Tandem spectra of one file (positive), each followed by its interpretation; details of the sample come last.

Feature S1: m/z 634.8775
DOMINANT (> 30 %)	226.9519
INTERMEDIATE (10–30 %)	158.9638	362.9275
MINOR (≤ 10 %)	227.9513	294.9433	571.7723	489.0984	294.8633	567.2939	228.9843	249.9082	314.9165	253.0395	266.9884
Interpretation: Likely inorganic or metal-containing ion. Estimated probability 0.80. tR 12.2 min.

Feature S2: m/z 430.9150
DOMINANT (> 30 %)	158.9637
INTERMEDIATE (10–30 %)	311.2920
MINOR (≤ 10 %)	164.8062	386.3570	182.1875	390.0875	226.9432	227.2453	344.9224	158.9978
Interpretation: Likely salt cluster ion: C6O6F9Na4+. A better scan would help confirm this. Estimated probability 0.86. tR 12.2 min.

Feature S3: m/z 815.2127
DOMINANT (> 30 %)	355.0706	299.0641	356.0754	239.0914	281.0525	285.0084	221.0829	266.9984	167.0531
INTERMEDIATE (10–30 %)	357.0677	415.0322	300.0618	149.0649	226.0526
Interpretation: No formula scored well. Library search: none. tR 9.5 min.

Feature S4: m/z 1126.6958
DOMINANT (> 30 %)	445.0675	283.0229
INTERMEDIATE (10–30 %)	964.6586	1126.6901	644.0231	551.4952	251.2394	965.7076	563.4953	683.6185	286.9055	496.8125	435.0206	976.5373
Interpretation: Ion formula probably C54H106NNaO19P+. This ion alone may not settle the call. tR 12.3 min.

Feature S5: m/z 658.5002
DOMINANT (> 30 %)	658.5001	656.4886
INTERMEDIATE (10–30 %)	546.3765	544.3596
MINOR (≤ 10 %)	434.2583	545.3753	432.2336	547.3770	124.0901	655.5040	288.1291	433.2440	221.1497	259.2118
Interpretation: No formula scored well. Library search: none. tR 9.5 min.

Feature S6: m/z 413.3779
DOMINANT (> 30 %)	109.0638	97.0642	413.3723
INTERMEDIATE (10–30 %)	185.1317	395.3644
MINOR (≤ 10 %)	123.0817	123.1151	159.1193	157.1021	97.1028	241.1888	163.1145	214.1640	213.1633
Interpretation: Ion C29H49O+, likely [M+H]+ of C29H48O; structure open. Likely class: Steroids and steroid derivatives. Estimated probability 0.72. tR 9.9 min.
Structure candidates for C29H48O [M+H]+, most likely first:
  CC(C)CCCC(C)C1CCC2C3C(CCC12C)C1(C)CCC(=O)C=C1CC3(C)C: 0.08
  CCC1CC2=CC(=O)CCC2(C)C2CCC3(C)C(C(C)CCCC(C)C)CCC3C12: 0.07
  not listed: 0.85

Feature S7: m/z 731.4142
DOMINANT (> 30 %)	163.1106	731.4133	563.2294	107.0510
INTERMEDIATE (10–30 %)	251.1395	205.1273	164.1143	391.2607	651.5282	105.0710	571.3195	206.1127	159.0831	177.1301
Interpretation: Small ions: 105.0710 C8H9+. No formula scored well. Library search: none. tR 9.8 min.

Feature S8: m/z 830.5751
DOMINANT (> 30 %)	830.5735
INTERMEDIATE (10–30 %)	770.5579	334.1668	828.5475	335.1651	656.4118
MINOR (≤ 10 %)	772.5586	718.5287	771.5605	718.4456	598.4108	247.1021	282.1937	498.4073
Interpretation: Neutral losses: C2H4O2 to 770.5579. No formula scored well. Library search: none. tR 9.3 min.

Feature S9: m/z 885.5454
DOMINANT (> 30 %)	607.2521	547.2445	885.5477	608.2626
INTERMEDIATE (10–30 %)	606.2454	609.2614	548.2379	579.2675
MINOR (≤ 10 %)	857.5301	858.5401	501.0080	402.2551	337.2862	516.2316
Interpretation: Ion C55H73N4O6+, likely [M+H]+ of C55H72N4O6; structure open. A better scan would help confirm this. Estimated probability 0.82. tR 11.5 min.
Structure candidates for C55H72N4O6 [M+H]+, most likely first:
  C=CC1=C(C)C2=NC1=CC1=NC(=C(CC)C1=CO)C=c1[nH]c3c(c1C)C(=O)C(C(=O)OC)C=3C1=NC(=C2)C(C)C1CCC(=O)OCC=C(C)CCCC(C)CCCC(C)CCCC(C)C: 0.30
  C=CC1=C(C)C2=NC1=CC1=NC(=CC3=NC4=C(C5=NC(=C2)C(C)C5CCC(=O)OCC=C(C)CCCC(C)CCCC(C)CCCC(C)C)C(O)(C(=O)OC)C(=O)C4=C3C)C(CC)=C1C: 0.06
  C=CC1=C2C=C3N=C(C=c4[nH]c5c(c4C)C(=O)C(C(=O)OC)C=5C4=NC(=CC(=N2)C1=CO)C(C)C4CCC(=O)OCC=C(C)CCCC(C)CCCC(C)CCCC(C)C)C(CC)=C3C: 0.03
  not listed: 0.61

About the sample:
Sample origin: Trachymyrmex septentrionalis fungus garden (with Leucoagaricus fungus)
Mass spectrometer: maXis
Sample metadata: method: UPLC C18 reversed phase, maXis Q-TOF, ESI positive; extract: dichloromethane-methanol 2:1; material: fungus garden; latitude and longitude as deposited: 30.48 N, 84.38 W; setting: Florida (colony collection site); health: healthy
Data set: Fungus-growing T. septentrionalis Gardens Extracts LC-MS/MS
